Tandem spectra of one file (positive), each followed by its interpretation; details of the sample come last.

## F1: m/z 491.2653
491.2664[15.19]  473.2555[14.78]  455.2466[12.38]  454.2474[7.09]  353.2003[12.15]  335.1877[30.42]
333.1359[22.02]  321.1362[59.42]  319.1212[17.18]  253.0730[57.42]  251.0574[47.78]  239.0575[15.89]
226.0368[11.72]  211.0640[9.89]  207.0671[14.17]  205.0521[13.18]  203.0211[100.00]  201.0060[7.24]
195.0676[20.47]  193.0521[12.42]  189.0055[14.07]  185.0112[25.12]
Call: Losses from the precursor: H2O to 473.2555, 2 H2O to 455.2466. Candidate ion formulas, none certain: C26H40N2O5P+ 0.16. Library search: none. Retention time: 423 s.

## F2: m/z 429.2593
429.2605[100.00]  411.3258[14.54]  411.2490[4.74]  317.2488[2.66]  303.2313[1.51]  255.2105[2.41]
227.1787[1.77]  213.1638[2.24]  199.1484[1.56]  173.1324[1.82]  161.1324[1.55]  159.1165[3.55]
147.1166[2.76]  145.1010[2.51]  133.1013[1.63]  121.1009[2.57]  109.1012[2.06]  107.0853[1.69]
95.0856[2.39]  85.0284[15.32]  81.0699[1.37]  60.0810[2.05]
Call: Ion formula probably C24H38NaO5+. Retention time: 433 s.
Annotated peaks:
  81.0699 C6H9+
  85.0284 C4H5O2+
  95.0856 C7H11+
  107.0853 C8H11+
  109.1012 C8H13+
  121.1009 C9H13+
  133.1013 C10H13+
  145.1010 C11H13+
  147.1166 C11H15+
  159.1165 C12H15+
  161.1324 C12H17+
  173.1324 C13H17+
  199.1484 C15H19+
  213.1638 C16H21+
  227.1787 C17H23+
  255.2105 C19H27+ (loss of C5H11NaO5)
  303.2313 C20H31O2+ (loss of C4H7NaO3)
  411.2490 C24H36NaO4+ (loss of H2O)
  429.2605 C24H38NaO5+ precursor

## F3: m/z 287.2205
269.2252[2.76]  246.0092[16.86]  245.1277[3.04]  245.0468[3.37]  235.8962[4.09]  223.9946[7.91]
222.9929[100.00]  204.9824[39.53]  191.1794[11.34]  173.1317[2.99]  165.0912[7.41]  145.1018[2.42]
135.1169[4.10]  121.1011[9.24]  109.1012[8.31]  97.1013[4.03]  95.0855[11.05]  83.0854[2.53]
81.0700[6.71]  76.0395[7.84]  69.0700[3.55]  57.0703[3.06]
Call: Ion formula probably C16H31O4+. This spectrum alone may not be enough to confirm it. Much of the strong signal is not assigned to this ion. Retention time: 440 s.

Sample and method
Organism or sample type: Panthera tigris
MS platform: Q Exactive
Sample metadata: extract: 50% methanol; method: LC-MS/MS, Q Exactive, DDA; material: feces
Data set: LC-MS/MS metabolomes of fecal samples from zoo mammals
